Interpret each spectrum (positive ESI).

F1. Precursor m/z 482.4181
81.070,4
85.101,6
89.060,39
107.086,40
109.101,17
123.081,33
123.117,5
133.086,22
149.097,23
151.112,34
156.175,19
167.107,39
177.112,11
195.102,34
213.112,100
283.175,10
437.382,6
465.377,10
Fragments with one fitting formula: 156.175 C10H22N+, 151.112 C10H15O+, 149.097 C10H13O+, 123.117 C9H15+, 123.081 C8H11O+, 109.101 C8H13+, 107.086 C8H11+, 89.060 C4H9O2+, 85.101 C6H13+. RT = 407 s

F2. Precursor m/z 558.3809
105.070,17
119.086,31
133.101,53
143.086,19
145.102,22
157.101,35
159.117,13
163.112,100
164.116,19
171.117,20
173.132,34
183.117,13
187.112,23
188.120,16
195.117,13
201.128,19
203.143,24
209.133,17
Ranked ion formulas (unconfirmed): C33H52NO6+ (score 0.59, explains 92%). Under C33H52NO6+: assigned ions: 209.133 C16H17+, 203.143 C14H19O+, 201.128 C14H17O+, 195.117 C15H15+, 187.112 C13H15O+, 183.117 C14H15+, 173.132 C13H17+, 171.117 C13H15+, 163.112 C11H15O+, 159.117 C12H15+, 157.101 C12H13+, 145.102 C11H13+, 143.086 C11H11+, 133.101 C10H13+, 119.086 C9H11+, 105.070 C8H9+. RT = 397 s

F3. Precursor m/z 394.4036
83.085,1 "C6H11+"
85.101,1 "C6H13+"
89.060,3
130.159,12 "C8H20N+"
133.086,2
134.096,1
142.159,1 "C9H20N+"
151.096,1
156.138,2 "C9H18NO+"
156.175,4 "C10H22N+"
177.112,1
195.123,3
198.186,3 "C12H24NO+"
212.201,1 "C13H26NO+"
226.216,1 "C14H28NO+"
377.328,1
394.404,100 "precursor"
Tentative composition C26H52NO+. RT = 408 s.
Candidates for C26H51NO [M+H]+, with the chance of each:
N,N-dibutyloctadec-9-enamide, CCCCCCCCC=CCCCCCCCC(=O)N(CCCC)CCCC (0.13)
N-octyloctadec-9-enamide, CCCCCCCCC=CCCCCCCCC(=O)NCCCCCCCC (0.03)
none of these (0.84)

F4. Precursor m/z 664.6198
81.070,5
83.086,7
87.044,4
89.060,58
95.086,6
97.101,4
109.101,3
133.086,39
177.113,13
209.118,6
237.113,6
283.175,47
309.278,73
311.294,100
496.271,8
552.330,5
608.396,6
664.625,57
Fragments with one fitting formula: 95.086 C7H11+, 89.060 C4H9O2+, 83.086 C6H11+, 81.070 C6H9+. RT = 397 s

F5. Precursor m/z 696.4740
89.060,2
311.295,4 "C20H39O2+"
327.077,19 "C18H16O4P+"
381.126,15 "C22H22O4P+"
383.141,39 "C22H24O4P+"
437.188,28
439.204,62 "C26H32O4P+"
455.199,21 "C26H32O5P+"
493.250,36
495.266,25 "C30H40O4P+"
511.261,99 "C30H40O5P+"
549.311,5
551.328,9 "C34H48O4P+"
567.324,83 "C34H48O5P+"
605.372,3
607.392,2
623.386,100 "C38H56O5P+"
679.450,80 "C42H64O5P+"
Tentative composition C42H67NO5P+. RT = 393 s

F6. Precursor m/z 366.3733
81.070,22 "C6H9+"
83.086,39 "C6H11+"
85.101,13 "C6H13+"
95.086,30 "C7H11+"
97.101,40 "C7H13+"
100.076,11 "C5H10NO+"
107.086,9 "C8H11+"
109.101,19 "C8H13+"
111.117,19 "C8H15+"
114.091,14 "C6H12NO+"
121.101,17 "C9H13+"
123.117,12 "C9H15+"
135.117,20 "C10H15+"
149.133,13 "C11H17+"
163.148,10 "C12H19+"
331.335,22 "C24H43+"
349.346,33 "C24H45O+"
366.373,100 "precursor"
Likely formula C24H47NO ([M+H]+, ion C24H48NO+). Likely class: Fatty Acyls. RT = 398 s

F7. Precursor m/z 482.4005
79.055,12 "C6H7+"
81.070,74 "C6H9+"
89.060,13
93.070,20 "C7H9+"
95.086,32 "C7H11+"
107.086,25 "C8H11+"
108.081,11 "C7H10N+"
109.101,16 "C8H13+"
121.101,17 "C9H13+"
123.117,8 "C9H15+"
124.076,11 "C7H10NO+"
133.087,11
137.133,8 "C10H17+"
138.092,19 "C8H12NO+"
149.096,32 "C10H13O+"
149.132,11 "C11H17+"
195.102,32
482.400,100 "precursor"
Likely formula C32H51NO2 ([M+H]+, ion C32H52NO2+). RT = 401 s

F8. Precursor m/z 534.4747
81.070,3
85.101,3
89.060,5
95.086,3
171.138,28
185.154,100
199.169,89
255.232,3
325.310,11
Fragments with one fitting formula: 89.060 C4H9O2+. Ranked ion formulas (unconfirmed): C30H64NO6+ (score 0.49, explains 91%). RT = 395 s

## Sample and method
Organism: Amycolatopsis
MS platform: Q-Exactive
Study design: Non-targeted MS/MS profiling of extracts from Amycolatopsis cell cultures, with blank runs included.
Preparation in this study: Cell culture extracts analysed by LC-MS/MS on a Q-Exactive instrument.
Material: cell culture extract
Method: Q-Exactive LC-MS/MS
Study: Amycolatopsis Extracts
MassIVE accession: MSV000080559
